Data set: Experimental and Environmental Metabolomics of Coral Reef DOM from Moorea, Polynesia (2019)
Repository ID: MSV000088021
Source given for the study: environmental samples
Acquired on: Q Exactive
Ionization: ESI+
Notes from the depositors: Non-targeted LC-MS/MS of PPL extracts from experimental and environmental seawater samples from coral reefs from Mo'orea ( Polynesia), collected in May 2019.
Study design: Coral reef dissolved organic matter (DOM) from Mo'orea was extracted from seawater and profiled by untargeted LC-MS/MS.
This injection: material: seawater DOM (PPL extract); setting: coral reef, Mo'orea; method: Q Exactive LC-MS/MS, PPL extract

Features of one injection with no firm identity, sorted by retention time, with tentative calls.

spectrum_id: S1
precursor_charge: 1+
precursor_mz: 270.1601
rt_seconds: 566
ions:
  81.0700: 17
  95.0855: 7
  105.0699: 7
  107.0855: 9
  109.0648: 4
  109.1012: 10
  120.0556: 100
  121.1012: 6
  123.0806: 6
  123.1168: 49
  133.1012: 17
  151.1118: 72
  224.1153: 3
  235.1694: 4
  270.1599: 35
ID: Ion C16H20N3O+, likely [M+H]+ of C16H19N3O; structure open. (p = 0.85).
Peak assignments: 81.0700: C6H9+ | 95.0855: C7H11+ | 105.0699: C8H9+ | 107.0855: C8H11+ | 109.0648: C7H9O+ | 109.1012: C8H13+ | 120.0556: C6H6N3+ | 123.0806: C8H11O+ | 123.1168: C9H15+ | 133.1012: C10H13+ | 151.1118: C10H15O+ | 270.1599: C16H20N3O+ (precursor)

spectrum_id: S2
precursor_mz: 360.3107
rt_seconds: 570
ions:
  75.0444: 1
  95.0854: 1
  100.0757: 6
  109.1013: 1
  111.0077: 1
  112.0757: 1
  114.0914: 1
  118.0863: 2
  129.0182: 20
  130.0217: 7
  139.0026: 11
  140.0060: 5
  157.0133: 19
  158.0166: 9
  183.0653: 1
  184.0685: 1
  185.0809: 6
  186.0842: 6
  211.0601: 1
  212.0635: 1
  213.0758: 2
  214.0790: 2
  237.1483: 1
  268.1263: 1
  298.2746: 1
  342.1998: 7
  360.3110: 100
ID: Best ion formula, uncertain: C20H42NO4+.

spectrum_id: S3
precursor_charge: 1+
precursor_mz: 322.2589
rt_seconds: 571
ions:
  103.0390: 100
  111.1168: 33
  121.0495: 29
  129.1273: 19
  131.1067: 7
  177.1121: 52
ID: Best ion formula, uncertain: C16H36NO5+. This scan alone may not settle the call. (p = 0.89).
Peak assignments: 103.0390: C4H7O3+ | 111.1168: C8H15+ | 121.0495: C4H9O4+ | 129.1273: C8H17O+ | 131.1067: C7H15O2+ | 177.1121: C8H17O4+
